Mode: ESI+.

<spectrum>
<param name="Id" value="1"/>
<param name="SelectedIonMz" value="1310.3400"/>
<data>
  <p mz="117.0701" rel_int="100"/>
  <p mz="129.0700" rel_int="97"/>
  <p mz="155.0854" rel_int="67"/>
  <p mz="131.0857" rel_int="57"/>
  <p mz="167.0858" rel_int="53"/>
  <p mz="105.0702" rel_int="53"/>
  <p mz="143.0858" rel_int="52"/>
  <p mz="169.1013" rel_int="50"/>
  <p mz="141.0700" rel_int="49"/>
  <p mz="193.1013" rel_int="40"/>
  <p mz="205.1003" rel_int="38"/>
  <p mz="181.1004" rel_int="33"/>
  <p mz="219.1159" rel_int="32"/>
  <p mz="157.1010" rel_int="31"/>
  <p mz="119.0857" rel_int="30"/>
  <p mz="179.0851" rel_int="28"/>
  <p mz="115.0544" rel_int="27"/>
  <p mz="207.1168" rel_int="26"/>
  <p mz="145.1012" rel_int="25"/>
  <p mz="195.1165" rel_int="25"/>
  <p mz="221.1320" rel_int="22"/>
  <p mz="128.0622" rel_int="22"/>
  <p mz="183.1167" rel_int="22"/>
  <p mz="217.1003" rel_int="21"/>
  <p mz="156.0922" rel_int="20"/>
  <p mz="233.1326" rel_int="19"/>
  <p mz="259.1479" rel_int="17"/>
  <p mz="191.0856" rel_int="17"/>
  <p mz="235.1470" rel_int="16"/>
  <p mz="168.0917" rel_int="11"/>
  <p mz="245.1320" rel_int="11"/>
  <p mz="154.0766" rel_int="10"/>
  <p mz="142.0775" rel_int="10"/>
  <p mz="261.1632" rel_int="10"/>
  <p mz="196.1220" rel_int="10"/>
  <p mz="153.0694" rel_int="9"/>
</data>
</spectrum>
By mass alone: 169.1013 C13H13+, 157.1010 C12H13+, 155.0854 C12H11+, 145.1012 C11H13+, 143.0858 C11H11+, 141.0700 C11H9+, 131.0857 C10H11+, 129.0700 C10H9+, 119.0857 C9H11+, 117.0701 C9H9+, 115.0544 C9H7+, 105.0702 C8H9+. Observed at 7.6 min.

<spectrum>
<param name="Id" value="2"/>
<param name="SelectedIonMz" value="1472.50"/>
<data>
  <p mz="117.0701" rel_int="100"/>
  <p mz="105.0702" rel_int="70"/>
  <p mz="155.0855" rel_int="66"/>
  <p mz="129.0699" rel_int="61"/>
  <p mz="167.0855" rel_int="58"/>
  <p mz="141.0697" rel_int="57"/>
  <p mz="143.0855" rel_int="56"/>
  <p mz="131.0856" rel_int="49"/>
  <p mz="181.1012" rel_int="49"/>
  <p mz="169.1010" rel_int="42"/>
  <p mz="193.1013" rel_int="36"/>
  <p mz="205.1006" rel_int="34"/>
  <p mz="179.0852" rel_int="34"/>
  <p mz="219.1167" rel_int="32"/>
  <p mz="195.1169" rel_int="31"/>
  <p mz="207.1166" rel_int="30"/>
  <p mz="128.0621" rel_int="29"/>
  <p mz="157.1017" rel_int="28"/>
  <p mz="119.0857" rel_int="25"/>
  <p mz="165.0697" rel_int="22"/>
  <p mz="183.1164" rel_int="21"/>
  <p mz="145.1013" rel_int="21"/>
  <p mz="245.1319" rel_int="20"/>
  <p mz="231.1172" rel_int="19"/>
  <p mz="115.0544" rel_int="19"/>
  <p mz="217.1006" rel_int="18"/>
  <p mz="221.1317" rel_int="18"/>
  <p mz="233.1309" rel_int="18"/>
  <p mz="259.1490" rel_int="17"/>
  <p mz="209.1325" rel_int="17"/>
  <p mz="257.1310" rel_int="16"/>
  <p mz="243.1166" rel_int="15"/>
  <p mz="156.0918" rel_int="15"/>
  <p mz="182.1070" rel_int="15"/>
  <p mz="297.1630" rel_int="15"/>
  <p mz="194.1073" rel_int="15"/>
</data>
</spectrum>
By mass alone: 169.1010 C13H13+, 157.1017 C12H13+, 155.0855 C12H11+, 145.1013 C11H13+, 143.0855 C11H11+, 141.0697 C11H9+, 131.0856 C10H11+, 129.0699 C10H9+, 119.0857 C9H11+, 117.0701 C9H9+, 115.0544 C9H7+, 105.0702 C8H9+. Observed at 7.6 min.

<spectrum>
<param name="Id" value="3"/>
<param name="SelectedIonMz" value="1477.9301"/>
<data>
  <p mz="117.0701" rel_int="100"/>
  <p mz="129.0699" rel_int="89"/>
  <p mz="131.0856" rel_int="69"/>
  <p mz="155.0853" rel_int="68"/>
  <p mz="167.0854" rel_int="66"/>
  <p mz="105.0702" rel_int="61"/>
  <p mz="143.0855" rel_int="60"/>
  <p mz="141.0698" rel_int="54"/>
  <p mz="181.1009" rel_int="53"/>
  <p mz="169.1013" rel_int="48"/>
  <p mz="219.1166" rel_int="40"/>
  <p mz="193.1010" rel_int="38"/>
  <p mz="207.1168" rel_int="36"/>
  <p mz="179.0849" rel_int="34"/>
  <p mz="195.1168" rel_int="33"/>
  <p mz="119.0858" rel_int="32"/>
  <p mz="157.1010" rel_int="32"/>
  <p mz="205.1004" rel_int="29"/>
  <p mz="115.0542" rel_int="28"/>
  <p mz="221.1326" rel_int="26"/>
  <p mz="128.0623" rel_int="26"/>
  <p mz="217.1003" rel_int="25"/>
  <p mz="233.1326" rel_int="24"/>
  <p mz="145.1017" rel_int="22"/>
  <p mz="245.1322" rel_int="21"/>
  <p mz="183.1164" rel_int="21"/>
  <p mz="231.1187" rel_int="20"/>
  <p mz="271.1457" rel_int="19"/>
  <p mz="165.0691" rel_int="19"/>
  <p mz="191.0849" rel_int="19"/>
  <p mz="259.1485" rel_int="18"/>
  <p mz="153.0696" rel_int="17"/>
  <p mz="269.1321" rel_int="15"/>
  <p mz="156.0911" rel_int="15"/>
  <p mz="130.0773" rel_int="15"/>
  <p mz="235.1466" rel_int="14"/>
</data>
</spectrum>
By mass alone: 169.1013 C13H13+, 157.1010 C12H13+, 155.0853 C12H11+, 145.1017 C11H13+, 143.0855 C11H11+, 141.0698 C11H9+, 131.0856 C10H11+, 129.0699 C10H9+, 119.0858 C9H11+, 117.0701 C9H9+, 115.0542 C9H7+, 105.0702 C8H9+. Observed at 7.7 min.

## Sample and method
Listed for the study as a whole: Homo sapiens, Felis catus
Instrument: qExactive
Method: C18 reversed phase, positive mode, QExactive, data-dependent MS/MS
Extract: 70% methanol swab extract
Title: Fermentation Festival Samples GNPS
Keywords: Fermentation
MassIVE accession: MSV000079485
